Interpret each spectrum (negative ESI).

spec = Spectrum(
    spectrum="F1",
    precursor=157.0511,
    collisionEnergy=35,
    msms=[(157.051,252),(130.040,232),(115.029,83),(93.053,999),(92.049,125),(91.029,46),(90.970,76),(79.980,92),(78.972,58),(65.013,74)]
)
Not annotated. The spectrum may be mixed. Retention time: 0.2 min.

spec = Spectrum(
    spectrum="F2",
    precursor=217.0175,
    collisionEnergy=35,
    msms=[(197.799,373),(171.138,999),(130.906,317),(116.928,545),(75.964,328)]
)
Reads as inorganic or metal-containing ion. Retention time: 2.2 min.

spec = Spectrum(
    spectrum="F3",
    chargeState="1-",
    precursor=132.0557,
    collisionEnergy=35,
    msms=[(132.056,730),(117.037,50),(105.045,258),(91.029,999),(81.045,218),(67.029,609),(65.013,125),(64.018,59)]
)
Neutral losses: HCN to 105.045. Tentative formulas, best first: C7H6N3- (score 0.89, explains 94%). The first would be C7H7N3 as [M-H]-. Assuming C7H6N3-: assigned ions: 105.045 C6H5N2-, 91.029 C5H3N2-, 67.029 C3H3N2-, 65.013 C3HN2-, 64.018 C4H2N-. Retention time: 1.0 min.

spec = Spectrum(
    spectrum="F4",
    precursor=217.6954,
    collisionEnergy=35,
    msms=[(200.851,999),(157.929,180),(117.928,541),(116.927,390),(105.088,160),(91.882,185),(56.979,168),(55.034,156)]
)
Reads as inorganic or metal-containing ion. Retention time: 0.6 min.

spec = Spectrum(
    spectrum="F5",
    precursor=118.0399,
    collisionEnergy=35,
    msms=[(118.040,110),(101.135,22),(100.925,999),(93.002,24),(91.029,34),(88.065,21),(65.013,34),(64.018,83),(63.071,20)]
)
Likely formula C6H5N3 ([M-H]-, ion C6H4N3-). The spectrum may be mixed. Retention time: 0.3 min.

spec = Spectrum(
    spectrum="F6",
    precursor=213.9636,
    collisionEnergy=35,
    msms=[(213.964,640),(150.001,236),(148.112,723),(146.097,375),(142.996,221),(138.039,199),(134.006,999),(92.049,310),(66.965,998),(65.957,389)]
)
Neutral losses: SO3 to 134.006. The spectrum may be mixed. Retention time: 2.0 min.

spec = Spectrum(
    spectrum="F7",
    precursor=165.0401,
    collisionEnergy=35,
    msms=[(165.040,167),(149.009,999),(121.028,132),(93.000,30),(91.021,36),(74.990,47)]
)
Tentative formulas, best first: C6H13OS2- (score 0.63, explains 58%). The first would be C6H14OS2 as [M-H]-. Assuming C6H13OS2-: fragment formulas: 149.009 C5H9OS2-, 74.990 C2H3OS-. Retention time: 2.1 min.

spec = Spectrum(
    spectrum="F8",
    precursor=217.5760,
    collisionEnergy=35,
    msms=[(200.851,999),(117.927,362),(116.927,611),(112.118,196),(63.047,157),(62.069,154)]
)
Reads as inorganic or metal-containing ion. Retention time: 0.5 min.

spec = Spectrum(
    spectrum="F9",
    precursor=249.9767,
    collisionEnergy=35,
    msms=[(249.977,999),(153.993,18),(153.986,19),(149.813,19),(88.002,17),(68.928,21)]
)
Reads as inorganic or metal-containing ion. Retention time: 0.2 min.

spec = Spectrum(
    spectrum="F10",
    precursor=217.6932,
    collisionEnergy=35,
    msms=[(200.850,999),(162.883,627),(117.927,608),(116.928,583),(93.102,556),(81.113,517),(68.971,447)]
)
Reads as inorganic or metal-containing ion. Retention time: 0.9 min.

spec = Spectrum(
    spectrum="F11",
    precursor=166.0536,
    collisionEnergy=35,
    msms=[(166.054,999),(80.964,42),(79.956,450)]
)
Likely formula C5H13NO3S ([M-H]-, ion C5H12NO3S-). Retention time: 0.8 min.
Structure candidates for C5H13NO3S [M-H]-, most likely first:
5-aminopentane-1-sulfonic acid, NCCCCCS(=O)(=O)O (0.16)
2-(propylamino)ethanesulfonic acid, CCCNCCS(=O)(=O)O (0.05)
other (0.79)
Fragment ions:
80.964: HO3S- loss of C5H11N
166.054: C5H12NO3S- precursor

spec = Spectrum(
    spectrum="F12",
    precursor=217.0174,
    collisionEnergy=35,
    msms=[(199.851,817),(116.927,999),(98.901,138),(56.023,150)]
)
Reads as inorganic or metal-containing ion. Retention time: 0.8 min.

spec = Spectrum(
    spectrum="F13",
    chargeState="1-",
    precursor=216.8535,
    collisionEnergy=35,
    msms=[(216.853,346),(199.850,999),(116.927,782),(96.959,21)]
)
Reads as inorganic or metal-containing ion. Retention time: 0.2 min.

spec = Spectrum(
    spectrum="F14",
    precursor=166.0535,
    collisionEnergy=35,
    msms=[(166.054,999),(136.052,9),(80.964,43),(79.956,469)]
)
Tentative formulas, best first: C5H12NO3S- (score 0.84, explains 71%). The first would be C5H13NO3S as [M-H]-. Retention time: 1.5 min.

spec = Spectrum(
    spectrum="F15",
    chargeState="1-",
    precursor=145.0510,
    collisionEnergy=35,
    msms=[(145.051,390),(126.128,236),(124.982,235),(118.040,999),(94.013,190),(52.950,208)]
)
Tentative composition C7H5N4-. Retention time: 1.9 min.
Fragment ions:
118.040: C6H4N3- loss of HCN
145.051: C7H5N4- precursor

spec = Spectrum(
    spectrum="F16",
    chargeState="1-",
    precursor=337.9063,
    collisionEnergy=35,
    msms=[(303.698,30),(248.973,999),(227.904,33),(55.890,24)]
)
Reads as inorganic or metal-containing ion. Retention time: 1.7 min.

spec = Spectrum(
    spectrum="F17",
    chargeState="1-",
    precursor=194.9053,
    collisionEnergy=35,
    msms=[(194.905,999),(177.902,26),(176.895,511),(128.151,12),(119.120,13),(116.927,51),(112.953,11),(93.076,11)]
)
Reads as inorganic or metal-containing ion. Retention time: 0.6 min.

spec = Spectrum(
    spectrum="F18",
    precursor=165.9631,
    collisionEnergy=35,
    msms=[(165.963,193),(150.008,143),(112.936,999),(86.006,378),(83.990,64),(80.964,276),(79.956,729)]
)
Likely 1-cyano-2-sulfosulfanylethane, N#CCCSS(=O)(=O)O (C3H5NO3S2, [M-H]-). Class: Organic sulfuric acids and derivatives. Retention time: 2.2 min.
Structure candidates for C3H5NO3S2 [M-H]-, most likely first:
1-cyano-2-sulfosulfanylethane, N#CCCSS(=O)(=O)O (0.70)
other (0.30)
Fragment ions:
80.964: HO3S- loss of C3H3NS
83.990: C3H2NS- loss of H2O3S
86.006: C3H4NS- loss of SO3
112.936: HO3S2- loss of C3H3N
165.963: C3H4NO3S2- precursor

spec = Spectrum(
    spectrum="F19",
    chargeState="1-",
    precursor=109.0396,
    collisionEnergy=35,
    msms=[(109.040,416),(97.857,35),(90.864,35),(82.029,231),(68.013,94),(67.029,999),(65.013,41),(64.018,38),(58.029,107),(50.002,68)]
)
Neutral losses: HCN to 82.029, C2H2O to 67.029. Retention time: 0.8 min.

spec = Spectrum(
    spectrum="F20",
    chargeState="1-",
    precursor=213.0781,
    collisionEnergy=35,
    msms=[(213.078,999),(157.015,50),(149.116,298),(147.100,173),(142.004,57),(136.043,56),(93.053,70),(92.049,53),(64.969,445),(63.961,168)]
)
Neutral losses: C4H8 to 157.015. Retention time: 1.2 min.

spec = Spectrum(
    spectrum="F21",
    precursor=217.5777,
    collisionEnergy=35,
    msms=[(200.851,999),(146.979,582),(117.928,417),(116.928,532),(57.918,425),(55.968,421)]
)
Reads as inorganic or metal-containing ion. Retention time: 0.8 min.

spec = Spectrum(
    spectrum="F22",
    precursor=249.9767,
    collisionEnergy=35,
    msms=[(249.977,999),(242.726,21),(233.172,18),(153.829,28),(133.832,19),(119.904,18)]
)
Reads as inorganic or metal-containing ion. Retention time: 2.1 min.

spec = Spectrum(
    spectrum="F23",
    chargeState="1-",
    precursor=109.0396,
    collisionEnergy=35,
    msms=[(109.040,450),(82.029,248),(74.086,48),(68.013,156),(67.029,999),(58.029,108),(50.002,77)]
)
Neutral losses: HCN to 82.029, C2H2O to 67.029. Retention time: 1.9 min.

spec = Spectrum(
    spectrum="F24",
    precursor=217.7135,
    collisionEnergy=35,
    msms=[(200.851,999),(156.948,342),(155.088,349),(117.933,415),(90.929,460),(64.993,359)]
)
Reads as inorganic or metal-containing ion. Retention time: 1.1 min.

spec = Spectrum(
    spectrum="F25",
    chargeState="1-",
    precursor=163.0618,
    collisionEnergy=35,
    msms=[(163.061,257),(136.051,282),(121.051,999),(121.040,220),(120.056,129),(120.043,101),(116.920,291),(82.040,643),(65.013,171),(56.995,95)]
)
Tentative composition C7H7N4O-. The call may need more than this one scan. Retention time: 0.2 min.
Structure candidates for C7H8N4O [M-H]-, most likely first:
2,5-dimethyl-1H-[1,2,4]triazolo[1,5-a]pyrimidin-7-one, Cc1cc(=O)n2[nH]c(C)nc2n1 (0.07)
N-(4-cyano-1-methylpyrazol-5-yl)acetamide, CC(=O)Nc1c(C#N)cnn1C (0.03)
other (0.90)
Fragment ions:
65.013: C3HN2- loss of C4H6N2O
82.040: C3H4N3- loss of C4H3NO
120.056: C6H6N3- loss of HNCO
121.040: C6H5N2O- loss of CH2N2
121.051: C5H5N4- loss of C2H2O
136.051: C6H6N3O- loss of HCN
163.061: C7H7N4O- precursor

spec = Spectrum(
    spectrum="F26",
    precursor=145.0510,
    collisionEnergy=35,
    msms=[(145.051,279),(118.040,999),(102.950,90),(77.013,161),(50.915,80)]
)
Likely formula C7H6N4 ([M-H]-, ion C7H5N4-). Retention time: 1.3 min.
Fragment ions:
77.013: C4HN2- loss of C3H4N2
118.040: C6H4N3- loss of HCN
145.051: C7H5N4- precursor

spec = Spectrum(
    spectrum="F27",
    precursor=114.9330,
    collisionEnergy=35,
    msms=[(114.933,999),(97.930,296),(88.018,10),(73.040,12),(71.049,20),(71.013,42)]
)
Not annotated. The spectrum may be mixed. Retention time: 0.3 min.

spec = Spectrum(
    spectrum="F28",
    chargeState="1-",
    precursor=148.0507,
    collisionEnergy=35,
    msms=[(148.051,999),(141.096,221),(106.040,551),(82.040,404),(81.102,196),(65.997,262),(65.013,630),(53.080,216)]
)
Likely formula C7H7N3O ([M-H]-, ion C7H6N3O-). Retention time: 0.2 min.
Fragment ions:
65.013: C3HN2- loss of C4H5NO
65.997: C3NO- loss of C4H6N2
82.040: C3H4N3- loss of C4H2O
106.040: C5H4N3- loss of C2H2O
148.051: C7H6N3O- precursor

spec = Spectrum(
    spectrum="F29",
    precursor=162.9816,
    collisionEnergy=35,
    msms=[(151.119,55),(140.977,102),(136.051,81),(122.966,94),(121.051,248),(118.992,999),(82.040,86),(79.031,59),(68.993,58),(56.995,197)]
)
Likely PFPrA, O=C(O)C(F)(F)C(F)(F)F (C3HF5O2, [M-H]-). Retention time: 1.8 min.
Structure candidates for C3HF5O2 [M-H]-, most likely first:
PFPrA, O=C(O)C(F)(F)C(F)(F)F (0.77)
other (0.23)
Fragment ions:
56.995: F3-
118.992: C2F5- loss of CO2

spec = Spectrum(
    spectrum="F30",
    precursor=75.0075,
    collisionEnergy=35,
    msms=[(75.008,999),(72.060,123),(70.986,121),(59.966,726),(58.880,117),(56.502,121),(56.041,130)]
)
Reads as inorganic or metal-containing ion. Retention time: 0.8 min.

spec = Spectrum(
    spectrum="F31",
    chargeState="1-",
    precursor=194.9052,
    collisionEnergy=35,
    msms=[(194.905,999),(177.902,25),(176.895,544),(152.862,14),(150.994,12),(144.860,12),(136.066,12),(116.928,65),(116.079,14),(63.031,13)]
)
Reads as inorganic or metal-containing ion. Retention time: 1.0 min.

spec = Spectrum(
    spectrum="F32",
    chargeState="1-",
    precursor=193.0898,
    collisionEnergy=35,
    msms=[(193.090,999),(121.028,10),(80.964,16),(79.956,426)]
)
Tentative formulas, best first: C8H17O3S- (score 0.30, explains 76%). Retention time: 1.8 min.

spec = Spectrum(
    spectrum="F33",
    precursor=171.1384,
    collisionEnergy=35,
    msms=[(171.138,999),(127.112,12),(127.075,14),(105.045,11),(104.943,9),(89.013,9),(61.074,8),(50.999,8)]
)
Tentative composition C10H19O2-. Retention time: 1.9 min.

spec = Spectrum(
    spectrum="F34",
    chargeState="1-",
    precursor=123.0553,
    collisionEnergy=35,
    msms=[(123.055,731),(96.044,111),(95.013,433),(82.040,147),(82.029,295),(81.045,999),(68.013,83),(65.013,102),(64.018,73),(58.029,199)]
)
Neutral losses: HCN to 96.044, C2H2O to 81.045. Retention time: 0.2 min.

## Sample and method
Mass spectrometer: Thermo Scientific Q Exactive
Run type: pooled QC
Sample metadata: lc column type: HILIC; Pooled; ms instrument: QE HF Orbitrap; dilution factor: 1; has internal standards: FALSE
Dataset: Glycine betaine uptake and metabolism in marine microbial communities
